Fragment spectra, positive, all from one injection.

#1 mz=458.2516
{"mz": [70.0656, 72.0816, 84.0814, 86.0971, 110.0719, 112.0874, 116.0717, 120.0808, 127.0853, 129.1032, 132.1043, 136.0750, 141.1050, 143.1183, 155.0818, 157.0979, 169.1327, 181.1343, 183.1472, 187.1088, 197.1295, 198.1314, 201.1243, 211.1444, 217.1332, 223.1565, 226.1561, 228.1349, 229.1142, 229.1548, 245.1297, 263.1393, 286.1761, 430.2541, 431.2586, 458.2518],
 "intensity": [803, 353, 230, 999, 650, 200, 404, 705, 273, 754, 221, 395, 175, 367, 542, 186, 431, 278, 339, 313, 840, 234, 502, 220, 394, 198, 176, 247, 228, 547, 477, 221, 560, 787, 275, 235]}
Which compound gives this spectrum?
Losses from the precursor: CO to 430.2541. Small ions: 129.1032 C6H13N2O+, 120.0808 C8H10N+, 116.0717 C5H10NO2+, 86.0971 C5H12N+, 84.0814 C5H10N+, 72.0816 C4H10N+, 70.0656 C4H8N+. Commonly read as 120.0808 (phenylalanine immonium), 86.0971 (leucine or isoleucine immonium), 84.0814 (lysine or pipecolate immonium), though other structures fit. Tentative formulas, best first: C21H36N3O8+ 0.11. It comes off at 179 s.

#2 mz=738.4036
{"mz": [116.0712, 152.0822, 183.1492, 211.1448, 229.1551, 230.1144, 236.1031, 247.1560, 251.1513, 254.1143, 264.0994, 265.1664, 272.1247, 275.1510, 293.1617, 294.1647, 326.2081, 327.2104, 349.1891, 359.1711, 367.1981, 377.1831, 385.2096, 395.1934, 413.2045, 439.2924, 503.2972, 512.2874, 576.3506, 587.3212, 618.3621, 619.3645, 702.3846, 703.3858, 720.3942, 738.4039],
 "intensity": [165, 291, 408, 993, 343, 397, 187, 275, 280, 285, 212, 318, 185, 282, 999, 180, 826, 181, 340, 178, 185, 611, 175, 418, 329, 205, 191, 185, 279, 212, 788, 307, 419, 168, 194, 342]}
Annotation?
Likely formula C34H55N7O11 ([M+H]+, ion C34H56N7O11+). It comes off at 181 s.
Fragment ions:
- 738.4039 = C34H56N7O11+ (precursor)
- 720.3942 = C34H54N7O10+ (H2O lost)
- 702.3846 = C34H52N7O9+ (2 H2O lost)
- 236.1031 = C11H14N3O3+
- 229.1551 = C11H21N2O3+
- 211.1448 = C11H19N2O2+
- 183.1492 = C10H19N2O+
- 152.0822 = C7H10N3O+
- 116.0712 = C5H10NO2+

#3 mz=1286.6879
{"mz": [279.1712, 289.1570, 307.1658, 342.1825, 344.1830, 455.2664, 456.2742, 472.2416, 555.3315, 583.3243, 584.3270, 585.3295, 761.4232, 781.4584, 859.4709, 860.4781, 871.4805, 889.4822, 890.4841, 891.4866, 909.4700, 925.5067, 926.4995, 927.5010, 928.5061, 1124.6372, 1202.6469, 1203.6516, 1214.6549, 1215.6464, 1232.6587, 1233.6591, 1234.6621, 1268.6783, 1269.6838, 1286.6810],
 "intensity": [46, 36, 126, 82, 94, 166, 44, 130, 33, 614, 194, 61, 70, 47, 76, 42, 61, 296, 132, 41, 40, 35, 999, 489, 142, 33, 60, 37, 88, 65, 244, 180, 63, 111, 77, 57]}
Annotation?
Losses from the precursor: H2O to 1268.6783, 3 H2O to 1232.6587. It comes off at 201 s.

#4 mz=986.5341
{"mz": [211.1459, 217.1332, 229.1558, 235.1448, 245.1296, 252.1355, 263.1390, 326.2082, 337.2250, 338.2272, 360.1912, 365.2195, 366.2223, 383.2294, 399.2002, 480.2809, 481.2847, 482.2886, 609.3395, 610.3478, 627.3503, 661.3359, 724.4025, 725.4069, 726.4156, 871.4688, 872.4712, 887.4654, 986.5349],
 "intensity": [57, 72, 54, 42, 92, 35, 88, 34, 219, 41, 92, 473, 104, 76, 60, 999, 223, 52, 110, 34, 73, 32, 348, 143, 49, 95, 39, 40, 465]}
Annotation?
[M+H]+ of C51H71N9O11; a weak lead is CCC(C)C(NC(=O)C1CCCN1C(=O)CNC(=O)C1CCCN1C(=O)C(Cc1ccccc1)NC(=O)C1CCCN1C(=O)C(Cc1ccc(O)cc1)NC(=O)C(N)C(C)C)C(=O)N1CCCC1C(=O)O or something close to it. It comes off at 207 s.
Chance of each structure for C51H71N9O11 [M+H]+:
- CCC(C)C(NC(=O)C1CCCN1C(=O)CNC(=O)C1CCCN1C(=O)C(Cc1ccccc1)NC(=O)C1CCCN1C(=O)C(Cc1ccc(O)cc1)NC(=O)C(N)C(C)C)C(=O)N1CCCC1C(=O)O: 0.53
- CC(C)CC(NC(=O)C1CCCN1C(=O)CNC(=O)C1CCCN1C(=O)C(Cc1ccccc1)NC(=O)C1CCCN1C(=O)C(Cc1ccc(O)cc1)NC(=O)C(N)C(C)C)C(=O)N1CCCC1C(=O)O (in silico): 0.03
- not listed: 0.44
Fragment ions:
- 986.5349 = C51H72N9O11+ (precursor)
- 263.1390 = C14H19N2O3+
- 245.1296 = C14H17N2O2+
- 235.1448 = C13H19N2O2+
- 229.1558 = C11H21N2O3+
- 217.1332 = C13H17N2O+
- 211.1459 = C11H19N2O2+

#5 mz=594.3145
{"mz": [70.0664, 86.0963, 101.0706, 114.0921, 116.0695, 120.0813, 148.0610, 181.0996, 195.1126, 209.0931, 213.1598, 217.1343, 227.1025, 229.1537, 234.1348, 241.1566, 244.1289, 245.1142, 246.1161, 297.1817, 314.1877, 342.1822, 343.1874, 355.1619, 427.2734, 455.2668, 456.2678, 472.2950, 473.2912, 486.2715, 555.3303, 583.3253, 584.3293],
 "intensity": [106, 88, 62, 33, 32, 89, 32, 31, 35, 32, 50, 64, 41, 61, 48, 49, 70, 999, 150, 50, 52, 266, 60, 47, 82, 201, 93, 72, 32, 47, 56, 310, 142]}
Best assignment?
Ion formula probably C27H48NO13+. The call may need more than this one scan. Some main peaks are unassigned, so the spectrum may be mixed. It comes off at 209 s.

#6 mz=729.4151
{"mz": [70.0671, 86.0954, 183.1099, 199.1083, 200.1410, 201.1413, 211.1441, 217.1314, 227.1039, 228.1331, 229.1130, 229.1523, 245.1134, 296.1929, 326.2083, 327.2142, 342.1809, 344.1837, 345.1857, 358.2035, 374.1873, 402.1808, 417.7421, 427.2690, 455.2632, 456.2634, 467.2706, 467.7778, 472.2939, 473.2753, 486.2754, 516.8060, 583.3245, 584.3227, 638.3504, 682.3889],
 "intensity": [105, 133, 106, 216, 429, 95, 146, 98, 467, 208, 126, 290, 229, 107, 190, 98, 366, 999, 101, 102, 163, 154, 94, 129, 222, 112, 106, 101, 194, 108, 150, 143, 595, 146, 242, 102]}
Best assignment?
Losses from the precursor: C3H9NO2 to 638.3504. Small ions: 86.0954 C5H12N+. It comes off at 226 s.

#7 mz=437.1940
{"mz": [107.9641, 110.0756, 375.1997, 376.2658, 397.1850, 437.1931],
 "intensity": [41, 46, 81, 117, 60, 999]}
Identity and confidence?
Ion formula probably C24H30NaO6+. A better scan would help confirm this. It comes off at 273 s.

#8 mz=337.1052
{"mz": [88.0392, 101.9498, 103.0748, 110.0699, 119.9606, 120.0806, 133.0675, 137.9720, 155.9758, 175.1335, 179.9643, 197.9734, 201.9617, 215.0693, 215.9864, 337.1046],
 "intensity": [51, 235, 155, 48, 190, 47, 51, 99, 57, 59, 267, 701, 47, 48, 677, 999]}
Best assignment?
Composition C18H18NaO5+; not identified further. This ion alone may not settle the call. Some main peaks are unassigned, so the spectrum may be mixed. It comes off at 281 s.

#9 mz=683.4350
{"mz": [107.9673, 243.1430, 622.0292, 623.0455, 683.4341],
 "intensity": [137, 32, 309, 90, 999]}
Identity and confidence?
Composition C35H64NaO11+; not identified further. This ion alone may not settle the call. It comes off at 323 s.

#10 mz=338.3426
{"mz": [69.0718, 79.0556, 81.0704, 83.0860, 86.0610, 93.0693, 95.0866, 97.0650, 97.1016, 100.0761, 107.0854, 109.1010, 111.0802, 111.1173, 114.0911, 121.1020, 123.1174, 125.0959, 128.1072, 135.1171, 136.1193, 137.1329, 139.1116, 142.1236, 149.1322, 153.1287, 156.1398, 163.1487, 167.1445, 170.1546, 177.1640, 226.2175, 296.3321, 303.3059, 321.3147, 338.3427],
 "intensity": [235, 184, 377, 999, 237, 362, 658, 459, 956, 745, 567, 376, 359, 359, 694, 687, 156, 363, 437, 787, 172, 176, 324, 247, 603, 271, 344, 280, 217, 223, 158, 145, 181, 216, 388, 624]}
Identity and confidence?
Likely formula C22H43NO ([M+H]+, ion C22H44NO+). It comes off at 405 s.
Fragment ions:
- 338.3427 = C22H44NO+ (precursor)
- 321.3147 = C22H41O+ (NH3 lost)
- 303.3059 = C22H39+ (H2O + NH3 lost)
- 296.3321 = C20H42N+ (C2H2O lost)
- 226.2175 = C14H28NO+
- 177.1640 = C13H21+
- 170.1546 = C10H20NO+
- 167.1445 = C11H19O+
- 163.1487 = C12H19+
- 156.1398 = C9H18NO+
- 153.1287 = C10H17O+
- 149.1322 = C11H17+
- 142.1236 = C8H16NO+
- 139.1116 = C9H15O+
- 137.1329 = C10H17+
- 135.1171 = C10H15+
- 128.1072 = C7H14NO+
- 125.0959 = C8H13O+
- 123.1174 = C9H15+
- 121.1020 = C9H13+
- 114.0911 = C6H12NO+
- 111.1173 = C8H15+
- 111.0802 = C7H11O+
- 109.1010 = C8H13+
- 107.0854 = C8H11+
- 100.0761 = C5H10NO+
- 97.1016 = C7H13+
- 97.0650 = C6H9O+
- 95.0866 = C7H11+
- 93.0693 = C7H9+
- 86.0610 = C4H8NO+
- 83.0860 = C6H11+
- 81.0704 = C6H9+
- 79.0556 = C6H7+

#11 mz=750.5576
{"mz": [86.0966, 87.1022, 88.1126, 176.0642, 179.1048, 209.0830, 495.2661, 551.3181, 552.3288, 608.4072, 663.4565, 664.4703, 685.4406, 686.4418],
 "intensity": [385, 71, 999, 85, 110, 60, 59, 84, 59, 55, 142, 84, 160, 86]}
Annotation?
Small ions: 88.1126 C5H14N+, 86.0966 C5H12N+. Commonly read as 86.0966 (leucine or isoleucine immonium), though other structures fit. It comes off at 530 s.

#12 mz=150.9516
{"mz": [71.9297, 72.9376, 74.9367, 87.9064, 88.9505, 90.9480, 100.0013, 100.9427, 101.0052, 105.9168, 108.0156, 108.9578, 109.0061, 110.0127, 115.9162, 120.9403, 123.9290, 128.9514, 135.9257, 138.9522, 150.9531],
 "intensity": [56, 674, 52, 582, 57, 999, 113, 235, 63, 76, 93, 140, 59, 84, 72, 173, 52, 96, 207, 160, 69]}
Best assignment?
Reads as inorganic or metal-containing ion. It comes off at 585 s.

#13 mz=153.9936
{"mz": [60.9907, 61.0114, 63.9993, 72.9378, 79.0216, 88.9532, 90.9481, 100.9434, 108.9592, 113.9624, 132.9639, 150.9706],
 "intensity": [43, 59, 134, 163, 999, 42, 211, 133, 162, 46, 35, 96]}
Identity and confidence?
Reads as inorganic or metal-containing ion. It comes off at 598 s.

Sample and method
Acquired on: impact HD
Study design: Four human gut bacteria were grown anaerobically for 48 h in diluted BHI medium, some with a mix of reference chemical compounds added. Extracts were analysed by LC-MS/MS to find microbial biotransformation of the compounds. Uninoculated medium controls are included.
Sample metadata: run type: medium control; extract: methanol-water (4:1); setting: anaerobic; material: culture medium; medium: diluted BHI; time: 48 h; treatment: reference chemical compound mix
Dataset: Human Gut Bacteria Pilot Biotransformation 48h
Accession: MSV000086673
